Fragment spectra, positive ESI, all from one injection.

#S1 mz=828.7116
828.7048 (1000)(C52H94NO6+ precursor) 810.7681 (181) 811.6845 (82)(C52H91O6+) 561.4861 (81)(C36H65O4+) 571.4769 (59)(C37H63O4+) 264.2667 (45) 519.4457 (44)(C33H59O4+) 530.5331 (43)(C36H68NO+) 509.4536 (37) 533.4622 (36)
Interpretation: Best ion formula, uncertain: C52H94NO6+. Class: Glycerolipids. Observed at 9.8 min.

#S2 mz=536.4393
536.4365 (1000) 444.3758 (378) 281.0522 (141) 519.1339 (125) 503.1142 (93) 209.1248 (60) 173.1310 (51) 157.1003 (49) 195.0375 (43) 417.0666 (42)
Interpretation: No confident formula. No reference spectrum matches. Observed at 9.9 min.

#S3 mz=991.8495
991.8498 (1000)(C63H111N2O6+ precursor) 906.7585 (110)(C58H100NO6+) 59.0629 (38) 931.7395 (33) 116.1075 (16)(C6H14NO+) 134.1172 (13)(C6H16NO2+) 955.7258 (13) 974.7425 (11) 577.5115 (11)(C39H65N2O+) 879.7407 (11)(C57H99O6+)
Interpretation: Best ion formula, uncertain: C63H111N2O6+. Another ion of the same compound would help confirm this. Observed at 10.4 min.

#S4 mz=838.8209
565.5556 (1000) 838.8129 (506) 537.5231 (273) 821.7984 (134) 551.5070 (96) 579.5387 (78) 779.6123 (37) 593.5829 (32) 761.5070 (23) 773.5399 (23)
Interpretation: Losses from the precursor: NH3 to 821.7984. No confident formula. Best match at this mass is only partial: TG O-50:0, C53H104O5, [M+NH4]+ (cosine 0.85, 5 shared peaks). Observed at 11.2 min.

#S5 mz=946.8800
946.8774 (1000)(C60H116NO6+ precursor) 649.5982 (159) 647.5982 (128)(C42H79O4+) 913.8205 (114) 675.6273 (88)(C44H83O4+) 673.6155 (70)(C44H81O4+) 603.5320 (49)(C39H71O4+) 575.5049 (46)(C37H67O4+) 577.5209 (39)(C37H69O4+) 645.5830 (33)(C42H77O4+)
Interpretation: Composition C60H116NO6+; not identified further. Class: Glycerolipids. A better scan would help confirm this. Observed at 11.3 min.

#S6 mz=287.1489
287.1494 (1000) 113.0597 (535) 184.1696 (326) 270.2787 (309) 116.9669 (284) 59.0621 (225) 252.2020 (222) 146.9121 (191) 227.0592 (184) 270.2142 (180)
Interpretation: Best ion formula, uncertain: C14H23O6+. Observed at 13.9 min.

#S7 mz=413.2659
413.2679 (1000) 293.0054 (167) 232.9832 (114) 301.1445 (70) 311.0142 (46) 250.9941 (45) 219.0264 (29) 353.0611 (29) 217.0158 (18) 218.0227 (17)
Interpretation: Best ion formula, uncertain: C24H38NaO4+. Observed at 14.7 min.

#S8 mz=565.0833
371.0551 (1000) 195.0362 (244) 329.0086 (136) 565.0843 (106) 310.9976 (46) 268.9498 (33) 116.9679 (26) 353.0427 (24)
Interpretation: Candidate ion formulas, none certain: C27H22N2O8PS+ (96% of fragment height). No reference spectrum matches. Observed at 17.7 min.

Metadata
Organism: Homo sapiens
Method: positive mode QTOF
Material: fasted plasma
Clinical group: healthy control
Data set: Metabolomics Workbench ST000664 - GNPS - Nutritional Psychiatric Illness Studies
